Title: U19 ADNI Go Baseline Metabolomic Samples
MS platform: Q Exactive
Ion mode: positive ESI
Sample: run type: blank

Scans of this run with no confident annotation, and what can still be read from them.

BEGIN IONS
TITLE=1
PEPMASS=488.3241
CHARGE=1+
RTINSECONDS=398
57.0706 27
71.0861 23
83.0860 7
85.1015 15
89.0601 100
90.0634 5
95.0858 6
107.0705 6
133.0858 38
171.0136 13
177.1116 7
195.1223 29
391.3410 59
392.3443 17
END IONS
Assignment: Tentatively CCCCCCCCCCCCCCOCCOCCOCCOCCOS(=O)(=O)O or a related isomer (C22H46O8S, [M+NH4]+). Class: Organic sulfuric acids and derivatives. (p = 0.62).
Fragment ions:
- 57.0706 C4H9+
- 71.0861 C5H11+
- 83.0860 C6H11+
- 85.1015 C6H13+
- 89.0601 C4H9O2+
- 95.0858 C7H11+
- 107.0705 C4H11O3+
- 133.0858 C6H13O3+
- 171.0136 C3H7O8+
- 177.1116 C8H17O4+
- 195.1223 C8H19O5+
- 391.3410 C22H47O5+ (loss of H3NO3S)
Chance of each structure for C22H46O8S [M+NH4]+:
- CCCCCCCCCCCCCCOCCOCCOCCOCCOS(=O)(=O)O (0.62)
- other (0.38)

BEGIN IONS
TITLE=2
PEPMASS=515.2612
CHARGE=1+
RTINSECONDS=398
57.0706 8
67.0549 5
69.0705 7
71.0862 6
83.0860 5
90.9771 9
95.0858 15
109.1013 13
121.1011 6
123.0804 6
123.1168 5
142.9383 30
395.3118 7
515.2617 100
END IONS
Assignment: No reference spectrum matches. Formula: undetermined. Fragments with one fitting formula: 123.0804 C8H11O+, 109.1013 C8H13+, 95.0858 C7H11+, 83.0860 C6H11+.

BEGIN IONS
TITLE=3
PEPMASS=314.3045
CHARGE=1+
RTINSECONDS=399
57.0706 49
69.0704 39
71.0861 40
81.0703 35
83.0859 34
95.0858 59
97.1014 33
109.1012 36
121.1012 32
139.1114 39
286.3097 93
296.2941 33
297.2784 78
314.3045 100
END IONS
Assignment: Ion formula C19H40NO2+; adduct and structure open. (p = 0.99).
Fragment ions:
- 57.0706 C4H9+
- 69.0704 C5H9+
- 71.0861 C5H11+
- 81.0703 C6H9+
- 83.0859 C6H11+
- 95.0858 C7H11+
- 97.1014 C7H13+
- 109.1012 C8H13+
- 139.1114 C9H15O+ (loss of C10H25NO)
- 297.2784 C19H37O2+ (loss of NH3)
- 314.3045 precursor

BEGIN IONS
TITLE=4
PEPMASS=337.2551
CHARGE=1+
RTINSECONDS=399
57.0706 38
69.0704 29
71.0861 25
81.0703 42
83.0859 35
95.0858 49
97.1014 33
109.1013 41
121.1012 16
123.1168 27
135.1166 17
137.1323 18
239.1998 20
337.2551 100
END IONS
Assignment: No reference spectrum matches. Candidate ion formulas, none certain: C21H37OS+ (score 0.83, explains 81%). Under C21H37OS+: main product ions: 137.1323 C10H17+, 109.1013 C8H13+, 97.1014 C7H13+, 95.0858 C7H11+, 83.0859 C6H11+, 81.0703 C6H9+, 71.0861 C5H11+, 69.0704 C5H9+, 57.0706 C4H9+.

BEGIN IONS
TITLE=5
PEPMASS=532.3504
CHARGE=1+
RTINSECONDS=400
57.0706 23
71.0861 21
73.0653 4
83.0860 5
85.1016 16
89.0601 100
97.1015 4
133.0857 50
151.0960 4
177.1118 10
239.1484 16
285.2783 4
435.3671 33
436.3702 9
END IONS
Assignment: Tentatively CCCCCCCCCCCCCCOCCOCCOCCOCCOCCOS(=O)(=O)O or a related isomer (C24H50O9S, [M+NH4]+). Class: Organic sulfuric acids and derivatives. (p = 0.69).
Fragment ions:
- 57.0706 C4H9+
- 71.0861 C5H11+
- 73.0653 C4H9O+
- 83.0860 C6H11+
- 85.1016 C6H13+
- 89.0601 C4H9O2+
- 133.0857 C6H13O3+
- 177.1118 C8H17O4+
- 239.1484 C10H23O6+
- 285.2783 C18H37O2+
- 435.3671 C24H51O6+ (loss of H3NO3S)
Chance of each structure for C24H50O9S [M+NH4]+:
- CCCCCCCCCCCCCCOCCOCCOCCOCCOCCOS(=O)(=O)O (0.69)
- other (0.31)

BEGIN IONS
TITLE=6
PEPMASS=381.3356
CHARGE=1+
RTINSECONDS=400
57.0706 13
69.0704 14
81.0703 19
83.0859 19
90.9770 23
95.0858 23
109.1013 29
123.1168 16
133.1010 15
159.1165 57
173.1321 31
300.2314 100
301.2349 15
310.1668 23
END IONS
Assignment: Best ion formula, uncertain: C24H45O3+. (p = 0.86).
Fragment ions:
- 57.0706 C4H9+
- 69.0704 C5H9+
- 81.0703 C6H9+
- 83.0859 C6H11+
- 95.0858 C7H11+
- 109.1013 C8H13+
- 133.1010 C10H13+
- 159.1165 C12H15+
- 173.1321 C13H17+

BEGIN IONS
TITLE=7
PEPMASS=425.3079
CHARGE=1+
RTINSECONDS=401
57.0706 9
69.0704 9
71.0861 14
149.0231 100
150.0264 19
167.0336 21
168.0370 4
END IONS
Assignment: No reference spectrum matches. Candidate ion formulas, none certain: C25H45O3S+ (score 0.13, explains 41%). Fragments with one fitting formula: 149.0231 C8H5O3+, 71.0861 C5H11+. Often a marker: 149.0231 (phthalate); isomers are possible.

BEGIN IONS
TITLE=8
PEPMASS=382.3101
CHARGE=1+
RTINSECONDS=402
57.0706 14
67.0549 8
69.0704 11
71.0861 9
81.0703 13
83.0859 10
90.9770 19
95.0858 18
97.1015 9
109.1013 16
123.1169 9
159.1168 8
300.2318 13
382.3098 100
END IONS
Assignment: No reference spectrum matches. Formula: undetermined. Fragments with one fitting formula: 159.1168 C12H15+, 109.1013 C8H13+, 97.1015 C7H13+, 95.0858 C7H11+, 83.0859 C6H11+, 81.0703 C6H9+, 71.0861 C5H11+.

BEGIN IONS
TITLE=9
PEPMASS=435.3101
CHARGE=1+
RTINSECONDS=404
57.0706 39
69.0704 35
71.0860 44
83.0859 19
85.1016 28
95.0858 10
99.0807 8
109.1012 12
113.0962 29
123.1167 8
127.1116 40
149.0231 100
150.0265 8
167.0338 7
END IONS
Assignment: Ion C26H43O5+, likely [M+H]+ of C26H42O5; structure open. (p = 0.76).
Fragment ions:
- 57.0706 C4H9+
- 69.0704 C5H9+
- 71.0860 C5H11+
- 83.0859 C6H11+
- 85.1016 C6H13+
- 95.0858 C7H11+
- 99.0807 C6H11O+
- 109.1012 C8H13+
- 113.0962 C7H13O+
- 127.1116 C8H15O+
- 149.0231 C8H5O3+
- 167.0338 C8H7O4+

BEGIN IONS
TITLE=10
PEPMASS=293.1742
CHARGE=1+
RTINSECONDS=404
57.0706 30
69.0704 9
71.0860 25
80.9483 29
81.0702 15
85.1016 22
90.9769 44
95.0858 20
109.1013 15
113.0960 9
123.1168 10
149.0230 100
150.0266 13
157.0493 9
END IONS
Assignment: Ion C17H25O4+, likely [M+H]+ of C17H24O4; structure open. (p = 0.84).
Fragment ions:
- 57.0706 C4H9+
- 69.0704 C5H9+
- 71.0860 C5H11+
- 81.0702 C6H9+
- 85.1016 C6H13+
- 95.0858 C7H11+ (loss of C10H14O4)
- 109.1013 C8H13+ (loss of C9H12O4)
- 113.0960 C7H13O+ (loss of C10H12O3)
- 149.0230 C8H5O3+ (loss of C9H20O)
- 157.0493 C7H9O4+ (loss of C10H16)

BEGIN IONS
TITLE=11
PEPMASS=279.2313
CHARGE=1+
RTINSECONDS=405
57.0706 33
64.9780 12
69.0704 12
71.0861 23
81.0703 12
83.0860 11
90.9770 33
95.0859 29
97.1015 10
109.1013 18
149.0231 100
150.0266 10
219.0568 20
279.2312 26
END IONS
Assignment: Ion formula C18H31O2+; adduct and structure open. May be an in-source fragment.

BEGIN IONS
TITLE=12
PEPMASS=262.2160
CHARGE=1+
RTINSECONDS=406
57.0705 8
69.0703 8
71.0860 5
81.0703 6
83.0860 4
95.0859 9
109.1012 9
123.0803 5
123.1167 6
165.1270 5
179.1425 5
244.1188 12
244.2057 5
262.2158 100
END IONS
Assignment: Best ion formula, uncertain: C17H28NO+. (p = 0.86).
Fragment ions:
- 57.0705 C4H9+
- 69.0703 C5H9+ (loss of C12H19NO)
- 71.0860 C5H11+ (loss of C12H17NO)
- 81.0703 C6H9+ (loss of C11H19NO)
- 83.0860 C6H11+ (loss of C11H17NO)
- 95.0859 C7H11+ (loss of C10H17NO)
- 109.1012 C8H13+ (loss of C9H15NO)
- 123.0803 C8H11O+ (loss of C9H17N)
- 165.1270 C11H17O+ (loss of C6H11N)
- 179.1425 C12H19O+ (loss of C5H9N)
- 244.2057 C17H26N+ (loss of H2O)
- 262.2158 precursor

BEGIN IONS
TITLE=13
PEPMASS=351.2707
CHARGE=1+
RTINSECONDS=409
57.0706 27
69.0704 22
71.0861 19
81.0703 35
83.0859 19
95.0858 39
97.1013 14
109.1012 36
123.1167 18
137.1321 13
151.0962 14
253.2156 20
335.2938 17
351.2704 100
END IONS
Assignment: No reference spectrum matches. Formula: undetermined. Fragments with one fitting formula: 137.1321 C10H17+, 109.1012 C8H13+, 97.1013 C7H13+, 95.0858 C7H11+, 83.0859 C6H11+, 81.0703 C6H9+, 71.0861 C5H11+, 69.0704 C5H9+.

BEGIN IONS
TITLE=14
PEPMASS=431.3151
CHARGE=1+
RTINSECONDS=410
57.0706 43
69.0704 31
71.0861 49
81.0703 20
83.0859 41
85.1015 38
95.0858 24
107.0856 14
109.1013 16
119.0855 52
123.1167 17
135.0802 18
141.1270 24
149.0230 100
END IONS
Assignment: Ion C27H43O4+, likely [M+H]+ of C27H42O4; structure open. (p = 0.89).
Fragment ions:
- 57.0706 C4H9+
- 69.0704 C5H9+
- 71.0861 C5H11+
- 81.0703 C6H9+
- 83.0859 C6H11+
- 85.1015 C6H13+
- 95.0858 C7H11+
- 107.0856 C8H11+
- 109.1013 C8H13+
- 119.0855 C9H11+
- 135.0802 C9H11O+
- 141.1270 C9H17O+
- 149.0230 C8H5O3+

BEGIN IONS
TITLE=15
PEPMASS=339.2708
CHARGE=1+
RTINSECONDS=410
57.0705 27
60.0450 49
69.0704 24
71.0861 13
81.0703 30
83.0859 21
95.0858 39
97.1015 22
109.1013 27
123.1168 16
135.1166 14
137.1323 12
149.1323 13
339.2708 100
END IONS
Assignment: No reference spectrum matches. Formula: undetermined. Fragments with one fitting formula: 149.1323 C11H17+, 137.1323 C10H17+, 109.1013 C8H13+, 97.1015 C7H13+, 95.0858 C7H11+, 83.0859 C6H11+, 81.0703 C6H9+, 71.0861 C5H11+, 69.0704 C5H9+.

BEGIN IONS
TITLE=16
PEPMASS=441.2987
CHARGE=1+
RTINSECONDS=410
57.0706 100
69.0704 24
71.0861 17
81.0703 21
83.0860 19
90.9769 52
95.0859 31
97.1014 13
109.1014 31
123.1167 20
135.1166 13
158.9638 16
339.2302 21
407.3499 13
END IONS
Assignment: Best ion formula, uncertain: C28H41O4+. (p = 0.59).
Fragment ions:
- 57.0706 C4H9+
- 69.0704 C5H9+
- 71.0861 C5H11+
- 81.0703 C6H9+
- 83.0860 C6H11+
- 95.0859 C7H11+
- 97.1014 C7H13+
- 109.1014 C8H13+

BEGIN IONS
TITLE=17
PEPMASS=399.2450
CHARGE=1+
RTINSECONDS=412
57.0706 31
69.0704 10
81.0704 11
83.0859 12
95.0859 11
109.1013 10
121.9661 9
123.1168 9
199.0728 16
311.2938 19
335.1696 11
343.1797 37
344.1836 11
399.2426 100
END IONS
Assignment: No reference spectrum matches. Formula: undetermined. Fragments with one fitting formula: 109.1013 C8H13+, 95.0859 C7H11+, 83.0859 C6H11+, 81.0704 C6H9+.

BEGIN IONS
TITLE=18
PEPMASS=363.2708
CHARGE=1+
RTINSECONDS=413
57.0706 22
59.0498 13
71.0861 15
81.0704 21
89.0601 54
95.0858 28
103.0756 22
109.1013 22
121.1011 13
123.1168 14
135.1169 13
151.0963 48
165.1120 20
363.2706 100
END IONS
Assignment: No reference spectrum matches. Formula: undetermined. Fragments with one fitting formula: 109.1013 C8H13+, 103.0756 C5H11O2+, 95.0858 C7H11+, 89.0601 C4H9O2+, 81.0704 C6H9+, 71.0861 C5H11+. Often a marker: 89.0601 (polyethylene glycol unit); isomers are possible.

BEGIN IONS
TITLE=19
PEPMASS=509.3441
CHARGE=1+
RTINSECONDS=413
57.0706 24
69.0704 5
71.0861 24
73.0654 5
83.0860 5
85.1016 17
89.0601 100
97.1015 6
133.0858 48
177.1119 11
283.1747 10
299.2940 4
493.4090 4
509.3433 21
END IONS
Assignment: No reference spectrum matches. Candidate ion formulas, none certain: C27H50NaO7+ (score 0.23, explains 86%). Fragments with one fitting formula: 133.0858 C6H13O3+, 97.1015 C7H13+, 89.0601 C4H9O2+, 85.1016 C6H13+, 73.0654 C4H9O+, 71.0861 C5H11+, 69.0704 C5H9+. Often a marker: 133.0858 (polyethylene glycol unit), 89.0601 (polyethylene glycol unit); isomers are possible.

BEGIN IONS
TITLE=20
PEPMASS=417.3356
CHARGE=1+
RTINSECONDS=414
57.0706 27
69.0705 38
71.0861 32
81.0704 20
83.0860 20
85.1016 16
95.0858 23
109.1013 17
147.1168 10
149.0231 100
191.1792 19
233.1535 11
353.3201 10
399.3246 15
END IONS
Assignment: Ion C27H45O3+, likely [M+H]+ of C27H44O3; structure open. Class: Steroids and steroid derivatives. (p = 0.83).
Fragment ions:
- 57.0706 C4H9+
- 69.0705 C5H9+
- 71.0861 C5H11+
- 81.0704 C6H9+
- 83.0860 C6H11+
- 85.1016 C6H13+
- 95.0858 C7H11+
- 109.1013 C8H13+
- 147.1168 C11H15+
- 149.0231 C8H5O3+
- 191.1792 C14H23+
- 233.1535 C15H21O2+ (loss of C12H24O)
- 353.3201 C26H41+ (loss of CH2O2 + H2O)

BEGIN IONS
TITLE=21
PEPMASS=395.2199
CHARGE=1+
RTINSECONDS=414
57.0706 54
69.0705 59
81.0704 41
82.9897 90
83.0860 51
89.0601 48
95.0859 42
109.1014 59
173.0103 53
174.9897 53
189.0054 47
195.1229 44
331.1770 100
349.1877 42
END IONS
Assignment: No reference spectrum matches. Formula: undetermined. Fragments with one fitting formula: 109.1014 C8H13+, 95.0859 C7H11+, 89.0601 C4H9O2+, 83.0860 C6H11+, 81.0704 C6H9+. Often a marker: 89.0601 (polyethylene glycol unit); isomers are possible.

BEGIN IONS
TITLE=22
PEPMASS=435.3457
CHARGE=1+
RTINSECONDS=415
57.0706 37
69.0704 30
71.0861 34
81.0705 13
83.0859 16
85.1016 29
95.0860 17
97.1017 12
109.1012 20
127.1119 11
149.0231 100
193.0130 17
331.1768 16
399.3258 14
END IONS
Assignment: Ion C27H47O4+, likely [M+H]+ of C27H46O4; structure open. (p = 0.87).
Fragment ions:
- 57.0706 C4H9+
- 69.0704 C5H9+
- 71.0861 C5H11+
- 81.0705 C6H9+
- 83.0859 C6H11+
- 85.1016 C6H13+
- 95.0860 C7H11+
- 97.1017 C7H13+
- 109.1012 C8H13+
- 127.1119 C8H15O+
- 149.0231 C8H5O3+
- 399.3258 C27H43O2+ (loss of 2 H2O)

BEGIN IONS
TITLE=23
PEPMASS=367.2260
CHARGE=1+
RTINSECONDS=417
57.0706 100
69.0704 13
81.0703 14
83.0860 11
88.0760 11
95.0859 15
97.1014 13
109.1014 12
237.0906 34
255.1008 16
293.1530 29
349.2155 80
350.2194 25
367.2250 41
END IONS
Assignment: Ion C24H31O3+, likely [M+H]+ of C24H30O3; structure open. (p = 0.84).
Fragment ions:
- 57.0706 C4H9+
- 69.0704 C5H9+
- 81.0703 C6H9+
- 83.0860 C6H11+
- 95.0859 C7H11+
- 97.1014 C7H13+
- 109.1014 C8H13+
- 237.0906 C16H13O2+ (loss of C8H18O)
- 293.1530 C20H21O2+ (loss of C4H10O)
- 349.2155 C24H29O2+ (loss of H2O)
- 367.2250 precursor

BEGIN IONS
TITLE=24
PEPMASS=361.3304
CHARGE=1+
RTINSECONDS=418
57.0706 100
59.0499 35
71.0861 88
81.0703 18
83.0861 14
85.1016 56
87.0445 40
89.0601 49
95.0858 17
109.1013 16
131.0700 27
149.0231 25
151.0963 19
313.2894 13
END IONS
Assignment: Best ion formula, uncertain: C21H45O4+. (p = 0.59).
Fragment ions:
- 57.0706 C4H9+
- 59.0499 C3H7O+
- 71.0861 C5H11+
- 81.0703 C6H9+
- 83.0861 C6H11+
- 85.1016 C6H13+
- 87.0445 C4H7O2+
- 95.0858 C7H11+
- 109.1013 C8H13+
- 131.0700 C6H11O3+
- 151.0963 C6H15O4+

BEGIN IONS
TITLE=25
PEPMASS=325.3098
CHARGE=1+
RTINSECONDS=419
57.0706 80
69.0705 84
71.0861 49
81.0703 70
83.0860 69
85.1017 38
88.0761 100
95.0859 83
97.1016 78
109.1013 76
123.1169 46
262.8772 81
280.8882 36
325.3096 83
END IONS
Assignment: Ion formula C21H41O2+; adduct and structure open. Class: Fatty Acyls. (p = 1.00).
Fragment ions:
- 57.0706 C4H9+
- 69.0705 C5H9+
- 71.0861 C5H11+
- 81.0703 C6H9+
- 83.0860 C6H11+
- 85.1017 C6H13+
- 95.0859 C7H11+
- 97.1016 C7H13+
- 109.1013 C8H13+
- 325.3096 precursor

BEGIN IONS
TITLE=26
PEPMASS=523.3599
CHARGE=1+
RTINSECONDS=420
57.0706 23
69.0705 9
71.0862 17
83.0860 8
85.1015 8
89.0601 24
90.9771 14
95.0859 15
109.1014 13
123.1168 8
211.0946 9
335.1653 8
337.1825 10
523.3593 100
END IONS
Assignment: Best ion formula, uncertain: C28H52NaO7+. This ion alone may not settle the call. (p = 0.73).
Fragment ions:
- 57.0706 C4H9+
- 69.0705 C5H9+
- 71.0862 C5H11+
- 83.0860 C6H11+
- 85.1015 C6H13+
- 95.0859 C7H11+
- 109.1014 C8H13+
- 211.0946 C9H16NaO4+
- 523.3593 precursor

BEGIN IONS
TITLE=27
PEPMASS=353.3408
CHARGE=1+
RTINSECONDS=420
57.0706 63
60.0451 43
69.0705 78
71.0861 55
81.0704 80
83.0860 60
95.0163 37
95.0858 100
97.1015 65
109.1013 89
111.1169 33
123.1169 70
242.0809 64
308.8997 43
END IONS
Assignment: Ion C23H45O2+, likely [M+H]+ of C23H44O2; structure open. (p = 0.84).
Fragment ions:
- 57.0706 C4H9+
- 69.0705 C5H9+
- 71.0861 C5H11+
- 81.0704 C6H9+
- 83.0860 C6H11+
- 95.0858 C7H11+
- 97.1015 C7H13+
- 109.1013 C8H13+
- 111.1169 C8H15+

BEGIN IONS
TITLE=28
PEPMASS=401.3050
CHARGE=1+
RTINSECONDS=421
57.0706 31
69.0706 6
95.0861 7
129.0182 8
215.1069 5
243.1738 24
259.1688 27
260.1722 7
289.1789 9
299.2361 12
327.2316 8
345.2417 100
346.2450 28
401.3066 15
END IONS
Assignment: Ion C26H41O3+, likely [M+H]+ of C26H40O3; structure open. (p = 0.82).
Fragment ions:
- 57.0706 C4H9+
- 69.0706 C5H9+
- 95.0861 C7H11+
- 215.1069 C14H15O2+ (loss of C12H26O)
- 243.1738 C17H23O+ (loss of C9H18O2)
- 259.1688 C17H23O2+ (loss of C9H18O)
- 327.2316 C22H31O2+ (loss of C4H10O)
- 345.2417 C22H33O3+ (loss of C4H8)
- 401.3066 precursor

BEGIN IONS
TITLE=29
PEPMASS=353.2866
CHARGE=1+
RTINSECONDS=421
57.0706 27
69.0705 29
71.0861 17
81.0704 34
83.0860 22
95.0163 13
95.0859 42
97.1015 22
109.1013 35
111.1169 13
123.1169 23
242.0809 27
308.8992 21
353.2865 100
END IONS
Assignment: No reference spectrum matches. Formula: undetermined. Fragments with one fitting formula: 111.1169 C8H15+, 109.1013 C8H13+, 97.1015 C7H13+, 95.0859 C7H11+, 83.0860 C6H11+, 81.0704 C6H9+.
